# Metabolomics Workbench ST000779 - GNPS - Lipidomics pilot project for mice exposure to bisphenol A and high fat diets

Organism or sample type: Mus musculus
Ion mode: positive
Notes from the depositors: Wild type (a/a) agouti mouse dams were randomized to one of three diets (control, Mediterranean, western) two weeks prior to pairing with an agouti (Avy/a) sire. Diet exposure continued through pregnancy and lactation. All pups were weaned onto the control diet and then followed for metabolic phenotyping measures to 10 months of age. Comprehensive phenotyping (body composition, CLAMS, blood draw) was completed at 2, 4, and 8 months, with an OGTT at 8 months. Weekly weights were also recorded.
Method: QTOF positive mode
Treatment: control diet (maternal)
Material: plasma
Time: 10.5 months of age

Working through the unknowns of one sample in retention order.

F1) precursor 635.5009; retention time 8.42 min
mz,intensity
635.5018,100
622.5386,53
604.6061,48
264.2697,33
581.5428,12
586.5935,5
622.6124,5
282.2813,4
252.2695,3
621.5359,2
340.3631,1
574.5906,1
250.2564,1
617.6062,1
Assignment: Ion formula C37H72KO5+; adduct and structure open. This ion alone may not settle the call. Some main peaks are unassigned, so the spectrum may be mixed.

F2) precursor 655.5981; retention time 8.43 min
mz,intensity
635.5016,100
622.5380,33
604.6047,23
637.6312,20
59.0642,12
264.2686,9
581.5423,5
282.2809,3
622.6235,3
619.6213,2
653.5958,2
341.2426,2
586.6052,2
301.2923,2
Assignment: Best ion formula, uncertain: C42H80NaO3+. This ion alone may not settle the call. Some main peaks are unassigned, so the spectrum may be mixed.

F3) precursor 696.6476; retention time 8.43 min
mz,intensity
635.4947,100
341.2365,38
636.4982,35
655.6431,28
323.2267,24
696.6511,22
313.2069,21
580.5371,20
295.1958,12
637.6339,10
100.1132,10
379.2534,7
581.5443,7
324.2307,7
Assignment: Best ion formula, uncertain: C43H86NO5+. A better scan would help confirm this.

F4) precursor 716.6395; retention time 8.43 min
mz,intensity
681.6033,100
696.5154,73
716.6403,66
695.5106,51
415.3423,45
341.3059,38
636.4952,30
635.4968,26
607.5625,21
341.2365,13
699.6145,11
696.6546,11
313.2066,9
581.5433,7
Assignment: [M+NH4]+ of C42H82O7; a weak lead is CCCCCCCCCCCCCCCCCC(=O)OC(CO)COCC(CO)OC(=O)CCCCCCCCCCCCCCCCC or something close to it.

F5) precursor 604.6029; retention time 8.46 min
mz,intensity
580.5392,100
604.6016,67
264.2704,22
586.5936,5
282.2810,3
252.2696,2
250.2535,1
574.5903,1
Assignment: Best ion formula, uncertain: C40H78NO2+. Some main peaks are unassigned, so the spectrum may be mixed.

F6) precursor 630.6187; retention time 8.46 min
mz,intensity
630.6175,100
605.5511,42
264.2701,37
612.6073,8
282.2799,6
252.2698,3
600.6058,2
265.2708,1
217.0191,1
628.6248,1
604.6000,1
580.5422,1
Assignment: Ion formula C42H80NO2+; adduct and structure open.
Fragment ions: 252.2698 C17H34N+ | 264.2701 C18H34N+ | 282.2799 C18H36NO+ | 612.6073 C42H78NO+ | 630.6175 precursor

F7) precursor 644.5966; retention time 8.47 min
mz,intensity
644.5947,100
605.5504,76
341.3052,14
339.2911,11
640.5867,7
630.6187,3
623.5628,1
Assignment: Best ion formula, uncertain: C40H79NNaO3+.

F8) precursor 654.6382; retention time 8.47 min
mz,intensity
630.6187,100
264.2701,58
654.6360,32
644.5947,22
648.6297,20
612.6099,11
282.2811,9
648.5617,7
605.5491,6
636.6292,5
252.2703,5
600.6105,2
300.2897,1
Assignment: Best ion formula, uncertain: C41H84NO4+. Some main peaks are unassigned, so the spectrum may be mixed.

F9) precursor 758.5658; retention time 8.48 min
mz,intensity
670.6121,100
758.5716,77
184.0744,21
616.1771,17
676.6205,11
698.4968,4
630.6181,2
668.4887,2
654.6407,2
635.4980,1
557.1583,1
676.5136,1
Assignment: Best ion formula, uncertain: C42H81NO8P+. A better scan would help confirm this. Some main peaks are unassigned, so the spectrum may be mixed.

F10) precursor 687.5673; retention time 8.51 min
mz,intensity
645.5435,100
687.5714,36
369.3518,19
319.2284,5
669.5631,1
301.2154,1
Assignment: Best ion formula, uncertain: C47H75O3+. A better scan would help confirm this. Some main peaks are unassigned, so the spectrum may be mixed.

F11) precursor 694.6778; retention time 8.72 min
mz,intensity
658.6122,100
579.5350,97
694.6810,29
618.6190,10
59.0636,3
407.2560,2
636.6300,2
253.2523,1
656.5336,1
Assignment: Likely inorganic or metal-containing ion.

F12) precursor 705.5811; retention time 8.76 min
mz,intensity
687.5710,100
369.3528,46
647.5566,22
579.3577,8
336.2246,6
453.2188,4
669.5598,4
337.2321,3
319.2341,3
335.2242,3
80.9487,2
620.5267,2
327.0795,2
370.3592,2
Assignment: Best ion formula, uncertain: C47H77O4+.
Fragment ions: 369.3528 C27H45+ | 669.5598 C47H73O2+ | 687.5710 C47H75O3+

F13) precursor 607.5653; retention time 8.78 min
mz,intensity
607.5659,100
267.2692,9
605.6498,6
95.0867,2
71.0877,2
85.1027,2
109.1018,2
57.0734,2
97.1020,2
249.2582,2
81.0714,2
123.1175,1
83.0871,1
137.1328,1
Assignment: Ion formula C39H75O4+; adduct and structure open. Class: Glycerolipids.
Fragment ions: 95.0867 C7H11+ | 97.1020 C7H13+ | 109.1018 C8H13+ | 123.1175 C9H15+ | 137.1328 C10H17+ | 249.2582 C18H33+ | 267.2692 C18H35O+ | 607.5659 precursor

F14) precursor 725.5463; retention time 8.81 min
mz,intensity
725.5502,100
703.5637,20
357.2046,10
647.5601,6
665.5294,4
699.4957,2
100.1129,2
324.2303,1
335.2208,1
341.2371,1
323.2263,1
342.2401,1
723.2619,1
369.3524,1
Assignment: Precursor loses C2H4O2 to 665.5294. Small ions: 100.1129 C6H14N+. No confident formula. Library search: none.

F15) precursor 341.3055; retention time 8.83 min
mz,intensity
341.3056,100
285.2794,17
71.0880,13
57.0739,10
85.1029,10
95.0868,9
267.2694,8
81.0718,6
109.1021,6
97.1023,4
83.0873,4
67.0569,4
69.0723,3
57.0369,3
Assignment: Ion formula C21H41O3+; adduct and structure open. A better scan would help confirm this.

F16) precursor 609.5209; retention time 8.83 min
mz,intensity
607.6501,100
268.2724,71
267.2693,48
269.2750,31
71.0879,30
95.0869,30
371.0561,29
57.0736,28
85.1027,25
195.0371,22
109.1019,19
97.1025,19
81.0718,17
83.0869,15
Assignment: Small ions: 109.1019 C8H13+. No confident formula. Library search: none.

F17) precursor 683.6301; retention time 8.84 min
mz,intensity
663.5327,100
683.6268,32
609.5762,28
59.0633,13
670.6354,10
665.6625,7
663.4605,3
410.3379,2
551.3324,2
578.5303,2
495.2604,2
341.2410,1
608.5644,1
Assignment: Likely inorganic or metal-containing ion.

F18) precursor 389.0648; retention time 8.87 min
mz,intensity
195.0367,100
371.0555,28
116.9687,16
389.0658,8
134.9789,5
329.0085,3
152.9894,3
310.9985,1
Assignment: The ion at 195.0367 would be the monomer if this is a proton-bound dimer. Precursor loses H2O to 371.0555. No confident formula. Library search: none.

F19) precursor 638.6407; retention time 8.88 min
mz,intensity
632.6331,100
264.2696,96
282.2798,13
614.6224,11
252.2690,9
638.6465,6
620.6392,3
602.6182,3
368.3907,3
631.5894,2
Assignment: Ion formula C41H84NO3+; adduct and structure open. Some main peaks are unassigned, so the spectrum may be mixed.

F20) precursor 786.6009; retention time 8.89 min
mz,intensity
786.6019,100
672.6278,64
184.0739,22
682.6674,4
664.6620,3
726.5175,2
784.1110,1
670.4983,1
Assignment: Best ion formula, uncertain: C44H85NO8P+.

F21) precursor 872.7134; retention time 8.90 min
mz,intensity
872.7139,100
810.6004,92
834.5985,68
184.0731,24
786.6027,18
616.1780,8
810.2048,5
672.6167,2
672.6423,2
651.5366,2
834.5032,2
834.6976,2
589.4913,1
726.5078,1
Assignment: Best ion formula, uncertain: C50H99NO8P+. Some main peaks are unassigned, so the spectrum may be mixed.

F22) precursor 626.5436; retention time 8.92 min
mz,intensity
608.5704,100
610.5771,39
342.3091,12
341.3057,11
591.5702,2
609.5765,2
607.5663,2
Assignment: Likely inorganic or metal-containing ion.

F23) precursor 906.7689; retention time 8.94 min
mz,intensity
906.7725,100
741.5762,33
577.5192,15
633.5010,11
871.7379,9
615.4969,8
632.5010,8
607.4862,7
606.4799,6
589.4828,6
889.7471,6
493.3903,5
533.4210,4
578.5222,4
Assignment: Precursor loses NH3 to 889.7471, H2O + NH3 to 871.7379. No confident formula. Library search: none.

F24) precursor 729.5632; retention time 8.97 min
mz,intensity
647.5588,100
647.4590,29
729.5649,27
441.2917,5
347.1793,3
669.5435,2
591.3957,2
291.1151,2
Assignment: Tentative formulas, best first: C40H77N2O9+ (62% of fragment height). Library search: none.

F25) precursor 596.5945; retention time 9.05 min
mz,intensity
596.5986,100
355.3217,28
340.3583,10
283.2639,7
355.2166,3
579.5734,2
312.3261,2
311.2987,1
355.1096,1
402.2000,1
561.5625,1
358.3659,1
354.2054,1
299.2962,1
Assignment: Tentative formulas, best first: C38H78NO3+ (56% of fragment height). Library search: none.

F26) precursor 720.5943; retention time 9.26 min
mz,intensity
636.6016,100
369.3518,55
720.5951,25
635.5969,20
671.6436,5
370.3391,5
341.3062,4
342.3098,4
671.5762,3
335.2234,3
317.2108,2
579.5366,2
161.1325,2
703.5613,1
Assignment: Best ion formula, uncertain: C47H78NO4+. A better scan would help confirm this.

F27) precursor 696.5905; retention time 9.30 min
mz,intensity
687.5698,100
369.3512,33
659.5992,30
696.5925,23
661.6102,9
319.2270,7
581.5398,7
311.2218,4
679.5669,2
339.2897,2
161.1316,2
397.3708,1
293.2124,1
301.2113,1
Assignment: Best ion formula, uncertain: C45H78NO4+. Some main peaks are unassigned, so the spectrum may be mixed.

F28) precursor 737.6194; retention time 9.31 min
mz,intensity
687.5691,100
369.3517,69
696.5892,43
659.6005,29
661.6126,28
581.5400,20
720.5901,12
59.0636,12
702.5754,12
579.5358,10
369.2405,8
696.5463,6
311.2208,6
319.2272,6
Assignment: Best ion formula, uncertain: C47H81N2O4+. This ion alone may not settle the call.

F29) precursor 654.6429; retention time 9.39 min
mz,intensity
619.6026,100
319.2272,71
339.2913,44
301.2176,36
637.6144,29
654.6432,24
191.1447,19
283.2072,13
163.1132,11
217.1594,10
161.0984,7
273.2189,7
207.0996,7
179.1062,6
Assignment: Tentative formulas, best first: C41H84NO4+ (65% of fragment height). If right, neutral C41H80O4, [M+NH4]+. Under C41H84NO4+: fragments: 637.6144 C41H81O4+, 619.6026 C41H79O3+, 339.2913 C21H39O3+, 217.1594 C15H21O+, 191.1447 C13H19O+, 163.1132 C11H15O+. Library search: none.
